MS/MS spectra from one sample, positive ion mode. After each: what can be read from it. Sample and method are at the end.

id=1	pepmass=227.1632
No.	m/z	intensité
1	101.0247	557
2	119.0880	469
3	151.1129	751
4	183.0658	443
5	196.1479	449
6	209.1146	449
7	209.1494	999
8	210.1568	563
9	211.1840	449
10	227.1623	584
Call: Best ion formula, uncertain: C13H23O3+. Some main peaks are unassigned, so the spectrum may be mixed. RT 2.9 min.

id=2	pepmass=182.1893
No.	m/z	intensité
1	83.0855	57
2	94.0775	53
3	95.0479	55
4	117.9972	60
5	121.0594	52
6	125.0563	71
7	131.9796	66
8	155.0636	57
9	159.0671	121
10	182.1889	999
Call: Best ion formula, uncertain: C12H24N+. RT 2.9 min.

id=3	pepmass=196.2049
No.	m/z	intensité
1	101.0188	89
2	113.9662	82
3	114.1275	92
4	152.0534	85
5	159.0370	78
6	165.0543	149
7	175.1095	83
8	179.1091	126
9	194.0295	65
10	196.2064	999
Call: Best ion formula, uncertain: C13H26N+. This scan alone may not settle the call. RT 2.9 min.

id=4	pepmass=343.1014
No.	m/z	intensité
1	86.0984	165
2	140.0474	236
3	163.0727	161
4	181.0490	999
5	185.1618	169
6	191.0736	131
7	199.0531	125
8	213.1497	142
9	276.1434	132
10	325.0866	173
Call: Best ion formula, uncertain: C15H19O9+. This scan alone may not settle the call. Some main peaks are unassigned, so the spectrum may be mixed. RT 2.9 min.

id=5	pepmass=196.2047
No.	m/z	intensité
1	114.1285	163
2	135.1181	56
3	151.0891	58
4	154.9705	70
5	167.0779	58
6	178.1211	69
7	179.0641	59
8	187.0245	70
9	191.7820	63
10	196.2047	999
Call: Best ion formula, uncertain: C13H26N+. This scan alone may not settle the call. RT 2.9 min.

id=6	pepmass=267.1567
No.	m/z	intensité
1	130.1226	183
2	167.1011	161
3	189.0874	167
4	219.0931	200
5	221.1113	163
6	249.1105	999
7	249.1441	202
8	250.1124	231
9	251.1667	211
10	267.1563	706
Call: Best ion formula, uncertain: C13H24NaO4+. This ion alone may not settle the call. Some main peaks are unassigned, so the spectrum may be mixed. RT 2.9 min.

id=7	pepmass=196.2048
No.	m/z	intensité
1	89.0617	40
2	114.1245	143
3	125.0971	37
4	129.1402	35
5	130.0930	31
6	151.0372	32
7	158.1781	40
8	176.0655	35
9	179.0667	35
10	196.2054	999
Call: Best ion formula, uncertain: C13H26N+. This scan alone may not settle the call. RT 2.9 min.

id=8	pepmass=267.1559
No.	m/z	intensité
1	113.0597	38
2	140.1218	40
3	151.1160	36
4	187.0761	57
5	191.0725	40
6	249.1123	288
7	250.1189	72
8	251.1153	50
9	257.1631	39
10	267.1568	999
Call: Best ion formula, uncertain: C13H24NaO4+. This ion alone may not settle the call. RT 3.0 min.

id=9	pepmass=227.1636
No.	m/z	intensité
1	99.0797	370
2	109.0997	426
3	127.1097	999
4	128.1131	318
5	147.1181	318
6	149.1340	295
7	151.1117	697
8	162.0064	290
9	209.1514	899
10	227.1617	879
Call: Composition C13H23O3+; not identified further. Some main peaks are unassigned, so the spectrum may be mixed. RT 3.0 min.

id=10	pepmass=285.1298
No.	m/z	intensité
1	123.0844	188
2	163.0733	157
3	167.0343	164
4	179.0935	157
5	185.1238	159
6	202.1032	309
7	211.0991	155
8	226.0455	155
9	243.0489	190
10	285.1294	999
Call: Best ion formula, uncertain: C12H22NaO6+. This ion alone may not settle the call. Some main peaks are unassigned, so the spectrum may be mixed. RT 3.0 min.

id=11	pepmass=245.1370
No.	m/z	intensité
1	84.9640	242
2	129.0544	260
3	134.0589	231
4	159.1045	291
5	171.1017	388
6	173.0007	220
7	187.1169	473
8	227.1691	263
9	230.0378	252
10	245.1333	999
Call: Low-mass fragments fit 171.1017 C9H15O3+. No confident formula. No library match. RT 3.0 min.

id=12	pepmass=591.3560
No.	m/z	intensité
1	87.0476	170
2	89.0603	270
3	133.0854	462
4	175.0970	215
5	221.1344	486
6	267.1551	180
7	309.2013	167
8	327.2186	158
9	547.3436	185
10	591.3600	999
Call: Best ion formula, uncertain: C26H55O14+. This scan alone may not settle the call. RT 3.0 min.

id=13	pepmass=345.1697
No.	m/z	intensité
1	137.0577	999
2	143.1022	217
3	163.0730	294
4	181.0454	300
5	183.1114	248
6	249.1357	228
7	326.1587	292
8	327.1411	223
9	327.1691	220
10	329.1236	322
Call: Best ion formula, uncertain: C20H25O5+. Some main peaks are unassigned, so the spectrum may be mixed. RT 3.0 min.

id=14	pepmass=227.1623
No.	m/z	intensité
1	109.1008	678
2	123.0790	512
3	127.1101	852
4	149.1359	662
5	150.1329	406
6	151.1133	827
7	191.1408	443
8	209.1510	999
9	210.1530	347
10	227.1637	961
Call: Composition C13H23O3+; not identified further. This scan alone may not settle the call. Some main peaks are unassigned, so the spectrum may be mixed. RT 3.0 min.

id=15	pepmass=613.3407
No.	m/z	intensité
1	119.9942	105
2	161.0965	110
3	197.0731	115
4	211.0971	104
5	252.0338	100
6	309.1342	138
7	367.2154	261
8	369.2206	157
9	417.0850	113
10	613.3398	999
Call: Best ion formula, uncertain: C26H54NaO14+. This ion alone may not settle the call. RT 3.0 min.

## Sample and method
Organism: Homo sapiens
MS platform: maXis
This injection: extract: ethanol-water (1:1); material: skin swab, middle finger; method: C18 reverse phase, ESI positive, maXis Impact HD; clinical group: healthy
Dataset: Forensic study, swabs of hands and objects, 80 volunteers.
Accession: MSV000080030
